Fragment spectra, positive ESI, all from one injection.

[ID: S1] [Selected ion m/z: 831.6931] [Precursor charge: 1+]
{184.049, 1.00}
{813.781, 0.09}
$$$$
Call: Probably SM 42:1;O3, C47H95N2O7P, as [M+H]+. This scan alone may not settle the call. Retention 1353 s.

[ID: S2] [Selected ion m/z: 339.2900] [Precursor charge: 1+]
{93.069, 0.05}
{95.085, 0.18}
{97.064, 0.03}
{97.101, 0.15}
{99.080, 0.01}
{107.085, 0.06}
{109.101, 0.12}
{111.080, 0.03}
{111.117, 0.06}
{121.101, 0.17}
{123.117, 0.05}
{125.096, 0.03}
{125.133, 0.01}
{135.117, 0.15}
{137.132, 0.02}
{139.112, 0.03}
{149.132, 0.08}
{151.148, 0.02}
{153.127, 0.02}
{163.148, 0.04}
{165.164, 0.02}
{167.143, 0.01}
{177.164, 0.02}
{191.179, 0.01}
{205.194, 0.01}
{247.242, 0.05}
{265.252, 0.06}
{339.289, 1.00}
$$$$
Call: C21H39O3+; most likely C21H40O4 as [M+H-H2O]+. No structure assigned. Retention 1353 s.
Peak formulas, by exact mass: 339.289 = precursor; 265.252 = C18H33O+ loss of C3H6O2; 247.242 = C18H31+ loss of C3H8O3; 205.194 = C15H25+; 191.179 = C14H23+; 177.164 = C13H21+; 167.143 = C11H19O+; 165.164 = C12H21+; 163.148 = C12H19+; 153.127 = C10H17O+; 151.148 = C11H19+; 149.132 = C11H17+; 139.112 = C9H15O+; 137.132 = C10H17+; 135.117 = C10H15+; 125.096 = C8H13O+; 123.117 = C9H15+; 121.101 = C9H13+; 111.117 = C8H15+; 111.080 = C7H11O+; 109.101 = C8H13+; 107.085 = C8H11+; 99.080 = C6H11O+; 97.101 = C7H13+; 97.064 = C6H9O+; 95.085 = C7H11+; 93.069 = C7H9+

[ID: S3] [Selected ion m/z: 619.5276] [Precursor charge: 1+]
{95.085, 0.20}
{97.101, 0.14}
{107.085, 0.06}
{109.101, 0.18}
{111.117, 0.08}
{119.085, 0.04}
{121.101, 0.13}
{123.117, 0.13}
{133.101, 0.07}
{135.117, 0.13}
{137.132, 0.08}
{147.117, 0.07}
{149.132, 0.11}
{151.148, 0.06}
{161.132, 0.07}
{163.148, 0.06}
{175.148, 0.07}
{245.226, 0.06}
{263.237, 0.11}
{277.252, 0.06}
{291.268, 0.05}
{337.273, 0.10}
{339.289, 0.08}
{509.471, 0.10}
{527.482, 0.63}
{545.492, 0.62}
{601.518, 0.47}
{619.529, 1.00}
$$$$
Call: C39H71O5+; most likely C39H70O5 as [M+H]+. No structure assigned. Retention 1354 s.
Peak formulas, by exact mass: 619.529 = precursor; 601.518 = C39H69O4+ loss of H2O; 545.492 = C36H65O3+ loss of C3H6O2; 527.482 = C36H63O2+ loss of C3H8O3; 509.471 = C36H61O+; 339.289 = C21H39O3+; 337.273 = C21H37O3+; 291.268 = C20H35O+; 277.252 = C19H33O+; 263.237 = C18H31O+; 245.226 = C18H29+; 175.148 = C13H19+; 163.148 = C12H19+; 161.132 = C12H17+; 151.148 = C11H19+; 149.132 = C11H17+; 147.117 = C11H15+; 137.132 = C10H17+; 135.117 = C10H15+; 133.101 = C10H13+; 123.117 = C9H15+; 121.101 = C9H13+; 119.085 = C9H11+; 111.117 = C8H15+; 109.101 = C8H13+; 107.085 = C8H11+; 97.101 = C7H13+; 95.085 = C7H11+

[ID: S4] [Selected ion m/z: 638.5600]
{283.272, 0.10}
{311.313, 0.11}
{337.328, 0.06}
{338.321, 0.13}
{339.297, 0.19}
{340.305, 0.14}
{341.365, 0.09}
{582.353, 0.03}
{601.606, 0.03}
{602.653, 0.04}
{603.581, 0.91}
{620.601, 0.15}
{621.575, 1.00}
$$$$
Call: Ion formula probably C39H74NO5+. The selected precursor is its M+2 isotope peak. Retention 1354 s.

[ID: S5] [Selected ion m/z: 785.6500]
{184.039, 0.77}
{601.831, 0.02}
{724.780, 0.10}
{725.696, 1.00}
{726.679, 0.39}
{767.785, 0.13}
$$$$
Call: Ion formula probably C45H90N2O6P+. This scan alone may not settle the call. Retention 1357 s.

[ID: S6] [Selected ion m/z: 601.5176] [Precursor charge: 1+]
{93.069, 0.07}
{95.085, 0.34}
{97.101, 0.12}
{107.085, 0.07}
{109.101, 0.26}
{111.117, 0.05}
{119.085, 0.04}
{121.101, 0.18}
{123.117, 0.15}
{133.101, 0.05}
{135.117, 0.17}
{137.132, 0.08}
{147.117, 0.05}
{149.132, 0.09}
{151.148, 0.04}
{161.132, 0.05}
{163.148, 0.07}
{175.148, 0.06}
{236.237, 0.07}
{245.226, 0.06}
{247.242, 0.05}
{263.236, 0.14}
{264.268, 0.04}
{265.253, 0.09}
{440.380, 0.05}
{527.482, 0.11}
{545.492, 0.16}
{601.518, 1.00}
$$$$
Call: C39H69O4+; most likely C39H70O5 as [M+H-H2O]+. No structure assigned. Retention 1359 s.
Peak formulas, by exact mass: 601.518 = precursor; 545.492 = C36H65O3+ loss of C3H4O; 527.482 = C36H63O2+ loss of C3H6O2; 265.253 = C18H33O+; 263.236 = C18H31O+; 247.242 = C18H31+; 245.226 = C18H29+; 175.148 = C13H19+; 163.148 = C12H19+; 161.132 = C12H17+; 151.148 = C11H19+; 149.132 = C11H17+; 147.117 = C11H15+; 137.132 = C10H17+; 135.117 = C10H15+; 133.101 = C10H13+; 123.117 = C9H15+; 121.101 = C9H13+; 119.085 = C9H11+; 111.117 = C8H15+; 109.101 = C8H13+; 107.085 = C8H11+; 97.101 = C7H13+; 95.085 = C7H11+; 93.069 = C7H9+

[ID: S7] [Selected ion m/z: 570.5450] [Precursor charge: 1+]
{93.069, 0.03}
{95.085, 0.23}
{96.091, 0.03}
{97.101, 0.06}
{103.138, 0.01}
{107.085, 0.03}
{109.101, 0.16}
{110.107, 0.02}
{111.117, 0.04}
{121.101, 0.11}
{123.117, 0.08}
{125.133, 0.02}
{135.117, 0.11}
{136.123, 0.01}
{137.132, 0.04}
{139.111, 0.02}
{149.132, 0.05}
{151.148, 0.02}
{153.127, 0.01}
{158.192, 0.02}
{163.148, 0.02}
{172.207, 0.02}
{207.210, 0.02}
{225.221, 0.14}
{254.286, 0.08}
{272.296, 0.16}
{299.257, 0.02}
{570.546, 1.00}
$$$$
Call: Small ions: 163.148 C12H19+, 153.127 C10H17O+, 151.148 C11H19+, 149.132 C11H17+, 139.111 C9H15O+, 137.132 C10H17+, 135.117 C10H15+, 125.133 C9H17+, 123.117 C9H15+, 121.101 C9H13+, 111.117 C8H15+, 109.101 C8H13+, 107.085 C8H11+, 97.101 C7H13+, 95.085 C7H11+, 93.069 C7H9+. Retention 1363 s.

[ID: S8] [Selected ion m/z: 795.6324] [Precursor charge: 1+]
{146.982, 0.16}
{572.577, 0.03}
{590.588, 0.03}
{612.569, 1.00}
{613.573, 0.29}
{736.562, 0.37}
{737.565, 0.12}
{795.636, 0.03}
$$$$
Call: C44H89N2NaO6P+; most likely C44H89N2O6P as [M+Na]+. No structure assigned. Class: Sphingolipids. Retention 1364 s.
Peak formulas, by exact mass: 795.636 = precursor; 736.562 = C41H80NNaO6P+ loss of C3H9N; 146.982 = C2H5NaO4P+

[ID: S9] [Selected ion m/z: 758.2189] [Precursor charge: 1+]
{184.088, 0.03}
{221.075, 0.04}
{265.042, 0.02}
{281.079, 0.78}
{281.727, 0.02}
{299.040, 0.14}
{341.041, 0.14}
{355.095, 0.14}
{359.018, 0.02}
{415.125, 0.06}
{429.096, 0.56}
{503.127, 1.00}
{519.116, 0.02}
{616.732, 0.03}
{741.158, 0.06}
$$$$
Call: Reads as siloxane background ion. This scan alone may not settle the call. Retention 1368 s.

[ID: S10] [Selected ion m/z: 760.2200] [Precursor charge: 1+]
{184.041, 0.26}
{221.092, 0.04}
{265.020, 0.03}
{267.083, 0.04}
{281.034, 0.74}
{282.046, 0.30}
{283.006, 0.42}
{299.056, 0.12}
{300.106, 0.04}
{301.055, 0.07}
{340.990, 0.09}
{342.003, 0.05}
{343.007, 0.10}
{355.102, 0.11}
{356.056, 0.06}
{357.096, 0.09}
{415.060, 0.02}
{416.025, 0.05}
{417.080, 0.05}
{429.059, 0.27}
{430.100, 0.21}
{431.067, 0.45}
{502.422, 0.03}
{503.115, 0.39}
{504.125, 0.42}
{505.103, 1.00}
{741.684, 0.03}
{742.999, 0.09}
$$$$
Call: Reads as siloxane background ion. This scan alone may not settle the call. Retention 1368 s.

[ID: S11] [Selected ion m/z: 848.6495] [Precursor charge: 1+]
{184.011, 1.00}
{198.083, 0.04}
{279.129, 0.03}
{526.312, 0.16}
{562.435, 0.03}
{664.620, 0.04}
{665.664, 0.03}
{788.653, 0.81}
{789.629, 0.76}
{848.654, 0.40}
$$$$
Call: Ion formula probably C50H91NO7P+. This scan alone may not settle the call. Retention 1368 s.

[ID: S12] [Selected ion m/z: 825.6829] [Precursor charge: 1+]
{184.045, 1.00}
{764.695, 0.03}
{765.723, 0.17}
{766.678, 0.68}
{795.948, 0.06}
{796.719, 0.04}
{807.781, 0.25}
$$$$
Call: Ion formula C48H94N2O6P+; adduct and structure open. This scan alone may not settle the call. Retention 1371 s.

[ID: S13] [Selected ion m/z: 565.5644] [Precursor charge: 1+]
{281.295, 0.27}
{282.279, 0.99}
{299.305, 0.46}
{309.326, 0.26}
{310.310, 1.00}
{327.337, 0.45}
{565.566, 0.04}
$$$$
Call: Likely N-[2-(hexadecanoylamino)ethyl]octadecanamide, CCCCCCCCCCCCCCCCCC(=O)NCCNC(=O)CCCCCCCCCCCCCCC or a close isomer (C36H72N2O2, [M+H]+). Retention 1373 s.
Possible structures for C36H72N2O2 [M+H]+ (probability): N-[2-(hexadecanoylamino)ethyl]octadecanamide, CCCCCCCCCCCCCCCCCC(=O)NCCNC(=O)CCCCCCCCCCCCCCC: 73%; something else: 27%
Peak formulas, by exact mass: 565.566 = precursor; 327.337 = C20H43N2O+; 310.310 = C20H40NO+; 309.326 = C20H41N2+; 299.305 = C18H39N2O+; 282.279 = C18H36NO+; 281.295 = C18H37N2+

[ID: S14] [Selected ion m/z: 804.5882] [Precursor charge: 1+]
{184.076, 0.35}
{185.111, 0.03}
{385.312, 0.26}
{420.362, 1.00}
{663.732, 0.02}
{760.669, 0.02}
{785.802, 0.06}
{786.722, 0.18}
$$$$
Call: Ion formula C47H83NO7P+; adduct and structure open. This scan alone may not settle the call. Retention 1374 s.
Peak formulas, by exact mass: 420.362 = C30H46N+; 184.076 = C12H10NO+

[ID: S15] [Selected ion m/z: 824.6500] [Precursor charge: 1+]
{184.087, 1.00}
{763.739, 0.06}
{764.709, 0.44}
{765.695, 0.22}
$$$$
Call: Ion formula probably C48H91NO7P+. This scan alone may not settle the call. Retention 1379 s.
Peak formulas, by exact mass: 184.087 = C13H12O+•

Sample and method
Organism or sample type: Homo sapiens
Mass spectrometer: LTQ Velos ETD
Study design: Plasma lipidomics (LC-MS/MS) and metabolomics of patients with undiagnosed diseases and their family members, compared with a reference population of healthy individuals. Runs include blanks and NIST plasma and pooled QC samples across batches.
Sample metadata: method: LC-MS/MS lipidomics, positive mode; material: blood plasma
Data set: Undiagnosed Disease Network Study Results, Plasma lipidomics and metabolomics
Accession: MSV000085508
